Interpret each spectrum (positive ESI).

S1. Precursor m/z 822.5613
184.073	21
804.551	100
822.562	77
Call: Ion C46H81NO9P+, likely [M+H]+ of C46H80NO9P; structure open. Likely class: Glycerophospholipids. Retention 4.4 min.
Assigned peaks: 184.073 C5H15NO4P+ | 804.551 C46H79NO8P+ | 822.562 C46H81NO9P+ precursor

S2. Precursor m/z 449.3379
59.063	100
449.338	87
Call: Tentative composition C26H45N2O4+. Another ion of the same compound would help confirm this. Retention 4.1 min.

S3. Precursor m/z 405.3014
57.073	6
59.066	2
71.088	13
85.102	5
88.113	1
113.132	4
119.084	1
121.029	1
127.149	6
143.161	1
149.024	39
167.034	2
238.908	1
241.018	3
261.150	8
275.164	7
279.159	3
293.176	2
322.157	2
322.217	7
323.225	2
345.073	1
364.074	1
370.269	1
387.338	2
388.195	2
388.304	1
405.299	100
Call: By mass alone: 127.149 C9H19+, 113.132 C8H17+. Retention 4.3 min.

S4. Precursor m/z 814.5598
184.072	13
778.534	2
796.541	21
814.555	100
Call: Tentative composition C44H81NO10P+. Retention 3.9 min.

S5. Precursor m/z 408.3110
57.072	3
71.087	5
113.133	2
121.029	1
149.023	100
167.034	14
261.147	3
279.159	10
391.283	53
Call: Ion C24H42NO4+, likely [M+NH4]+ of C24H38O4; structure open. Likely class: Benzene and substituted derivatives. Retention 4.1 min.
Assigned peaks: 149.023 C8H5O3+ | 167.034 C8H7O4+ | 279.159 C16H23O4+ | 391.283 C24H39O4+
Possible structures for C24H38O4 [M+NH4]+ (probability): Bis(2-ethylhexyl) terephthalate, CCCCC(CC)COC(=O)c1ccc(C(=O)OCC(CC)CCCC)cc1 0.30 | bis(2-ethylhexyl) benzene-1,3-dicarboxylate, CCCCC(CC)COC(=O)c1cccc(C(=O)OCC(CC)CCCC)c1 0.09 | dioctyl benzene-1,4-dicarboxylate, CCCCCCCCOC(=O)c1ccc(C(=O)OCCCCCCCC)cc1 0.06 | bis(6-methylheptyl) benzene-1,3-dicarboxylate, CC(C)CCCCCOC(=O)c1cccc(C(=O)OCCCCCC(C)C)c1 0.04 | dioctyl benzene-1,3-dicarboxylate, CCCCCCCCOC(=O)c1cccc(C(=O)OCCCCCCCC)c1 0.04 | not listed 0.47

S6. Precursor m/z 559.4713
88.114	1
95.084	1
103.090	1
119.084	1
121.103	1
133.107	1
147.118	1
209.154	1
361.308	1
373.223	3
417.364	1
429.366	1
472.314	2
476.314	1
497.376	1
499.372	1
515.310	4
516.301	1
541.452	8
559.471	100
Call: Tentative composition C36H63O4+. Another ion of the same compound would help confirm this. Retention 3.5 min.

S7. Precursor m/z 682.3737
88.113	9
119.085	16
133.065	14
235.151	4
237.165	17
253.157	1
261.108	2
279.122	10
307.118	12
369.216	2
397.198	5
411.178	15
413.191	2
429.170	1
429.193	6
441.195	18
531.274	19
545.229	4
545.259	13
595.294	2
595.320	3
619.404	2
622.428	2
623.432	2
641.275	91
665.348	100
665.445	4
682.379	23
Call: Precursor loses NH3 to 665.348. By mass alone: 119.085 C9H11+. Retention 4.3 min.

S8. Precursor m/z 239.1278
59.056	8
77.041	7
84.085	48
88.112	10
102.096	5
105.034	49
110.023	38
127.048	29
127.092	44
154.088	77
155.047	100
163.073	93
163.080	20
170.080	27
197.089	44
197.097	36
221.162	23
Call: By mass alone: 88.112 C5H14N+. Retention 4.0 min.

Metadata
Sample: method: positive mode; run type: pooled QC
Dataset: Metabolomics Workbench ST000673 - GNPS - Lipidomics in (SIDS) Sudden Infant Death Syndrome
